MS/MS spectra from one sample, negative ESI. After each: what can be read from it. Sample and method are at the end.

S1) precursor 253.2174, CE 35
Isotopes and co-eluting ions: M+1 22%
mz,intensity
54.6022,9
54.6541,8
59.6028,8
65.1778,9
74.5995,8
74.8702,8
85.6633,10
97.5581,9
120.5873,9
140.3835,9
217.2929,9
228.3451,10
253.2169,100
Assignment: Composition C16H29O2-; not identified further. This scan alone may not settle the call. Retention 743 s.

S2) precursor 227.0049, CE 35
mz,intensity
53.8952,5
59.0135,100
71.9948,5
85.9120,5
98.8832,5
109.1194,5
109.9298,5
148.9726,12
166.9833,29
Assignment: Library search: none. Ranked ion formulas (unconfirmed): C6H11O5S2- (47% of fragment height). The spectrum may be mixed. Retention 743 s.

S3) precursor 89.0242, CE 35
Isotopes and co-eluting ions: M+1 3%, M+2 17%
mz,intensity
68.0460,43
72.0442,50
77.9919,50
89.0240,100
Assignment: Composition C3H5O3-; not identified further. May be an in-source fragment. Some main peaks are unassigned, so the spectrum may be mixed. Retention 744 s.

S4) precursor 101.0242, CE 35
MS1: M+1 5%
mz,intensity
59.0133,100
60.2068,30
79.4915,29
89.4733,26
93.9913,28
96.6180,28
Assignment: Composition C4H5O3-; not identified further. This scan alone may not settle the call. Some main peaks are unassigned, so the spectrum may be mixed. Retention 745 s.

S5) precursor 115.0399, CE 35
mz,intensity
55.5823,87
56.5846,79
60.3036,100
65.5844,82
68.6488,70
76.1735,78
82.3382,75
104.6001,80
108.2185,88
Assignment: Composition C5H7O3-; not identified further. This scan alone may not settle the call. Some main peaks are unassigned, so the spectrum may be mixed. The spectrum may be mixed. Retention 745 s.

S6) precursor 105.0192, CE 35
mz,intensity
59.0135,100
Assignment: Composition C3H5O4-; not identified further. This scan alone may not settle the call. Confidence 0.98. Retention 745 s.
Peak assignments: m/z 59.0135 C2H3O2- loss of CH2O2

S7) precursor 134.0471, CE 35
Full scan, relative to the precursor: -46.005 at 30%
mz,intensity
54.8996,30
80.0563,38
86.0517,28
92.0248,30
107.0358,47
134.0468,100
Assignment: Tentative composition C5H4N5-. Retention 745 s.

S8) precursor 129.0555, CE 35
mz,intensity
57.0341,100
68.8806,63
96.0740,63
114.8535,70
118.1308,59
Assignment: Tentative composition C6H9O3-. This scan alone may not settle the call. Some main peaks are unassigned, so the spectrum may be mixed. Retention 746 s.

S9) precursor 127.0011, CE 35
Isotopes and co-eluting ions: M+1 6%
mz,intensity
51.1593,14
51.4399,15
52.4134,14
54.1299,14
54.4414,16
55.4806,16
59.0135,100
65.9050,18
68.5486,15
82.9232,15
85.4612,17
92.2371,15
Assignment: Tentative composition C3H4NaO4-. This ion alone may not settle the call. Some main peaks are unassigned, so the spectrum may be mixed. Retention 747 s.

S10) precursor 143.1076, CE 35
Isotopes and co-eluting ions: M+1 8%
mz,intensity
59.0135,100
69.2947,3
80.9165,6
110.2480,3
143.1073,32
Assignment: Likely formula C8H16O2 ([M-H]-, ion C8H15O2-). Confidence 0.85. Retention 748 s.
Ranked candidates for C8H16O2 [M-H]-: octanoate, CCCCCCCC(=O)O (27%); Hexyl acetate, CCCCCCOC(C)=O (6%); none of these (67%)
Peak assignments: m/z 59.0135 C2H3O2- loss of C6H12; m/z 143.1073 C8H15O2- precursor

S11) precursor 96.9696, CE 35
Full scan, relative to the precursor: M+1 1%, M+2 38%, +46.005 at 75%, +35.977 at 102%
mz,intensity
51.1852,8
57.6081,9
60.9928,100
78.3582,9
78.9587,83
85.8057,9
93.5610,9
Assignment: Likely formula CH3ClO3 ([M-H]-, ion CH2ClO3-). This scan alone may not settle the call. Confidence 0.80. Retention 748 s.
Ranked candidates: chloromethanetriol, OC(O)(O)Cl as [M-H]- (21%); Carbonic acid, O=C(O)O as [M+Cl]- (6%); none of these (73%)
Peak assignments: m/z 60.9928 CHO3- loss of HCl; m/z 78.9587 CClO2- loss of H2O

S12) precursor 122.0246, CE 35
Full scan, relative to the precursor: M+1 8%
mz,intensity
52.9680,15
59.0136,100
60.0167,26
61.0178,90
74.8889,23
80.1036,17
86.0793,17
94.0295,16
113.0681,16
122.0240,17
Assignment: Likely formula C6H5NO2 ([M-H]-, ion C6H4NO2-). Retention 749 s.

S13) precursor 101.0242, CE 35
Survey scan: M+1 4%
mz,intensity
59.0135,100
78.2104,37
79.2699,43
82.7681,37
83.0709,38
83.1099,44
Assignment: Composition C4H5O3-; not identified further. This scan alone may not settle the call. Some main peaks are unassigned, so the spectrum may be mixed. Retention 750 s.

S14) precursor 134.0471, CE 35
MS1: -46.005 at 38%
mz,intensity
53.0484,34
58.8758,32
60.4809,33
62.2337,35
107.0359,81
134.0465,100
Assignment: Tentative composition C5H4N5-. This scan alone may not settle the call. Retention 750 s.

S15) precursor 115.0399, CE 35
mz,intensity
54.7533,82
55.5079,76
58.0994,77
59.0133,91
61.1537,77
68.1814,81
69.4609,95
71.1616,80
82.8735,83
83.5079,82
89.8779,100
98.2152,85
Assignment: Composition C5H7O3-; not identified further. This scan alone may not settle the call. Some main peaks are unassigned, so the spectrum may be mixed. The spectrum may be mixed. Retention 750 s.

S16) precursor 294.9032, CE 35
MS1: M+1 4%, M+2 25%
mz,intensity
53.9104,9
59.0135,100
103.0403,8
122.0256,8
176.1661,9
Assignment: Probably not a sample metabolite as such: salt cluster ion, C4H6O8ClK2-. This scan alone may not settle the call. Confidence 0.93. Retention 751 s.

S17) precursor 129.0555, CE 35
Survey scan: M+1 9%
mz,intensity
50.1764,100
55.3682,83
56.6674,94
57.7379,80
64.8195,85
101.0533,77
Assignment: Tentative composition C6H9O3-. This scan alone may not settle the call. Some main peaks are unassigned, so the spectrum may be mixed. Retention 752 s.

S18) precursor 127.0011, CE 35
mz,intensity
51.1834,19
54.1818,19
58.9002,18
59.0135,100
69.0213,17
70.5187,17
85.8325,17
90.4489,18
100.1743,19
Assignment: Tentative composition C3H4NaO4-. This ion alone may not settle the call. Some main peaks are unassigned, so the spectrum may be mixed. Retention 752 s.

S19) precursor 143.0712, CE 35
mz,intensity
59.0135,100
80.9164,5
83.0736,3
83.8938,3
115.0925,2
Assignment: Likely formula C7H12O3 ([M-H]-, ion C7H11O3-). Confidence 0.79. The spectrum may be mixed. Retention 752 s.
Peak assignments: m/z 59.0135 C2H3O2- loss of C5H8O

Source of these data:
Species: Vibrio cholerae
MS platform: Thermo Fusion Orbitrap
Strain: N16961 background
Material: bacterial cells
Method: hilic neg
Sample: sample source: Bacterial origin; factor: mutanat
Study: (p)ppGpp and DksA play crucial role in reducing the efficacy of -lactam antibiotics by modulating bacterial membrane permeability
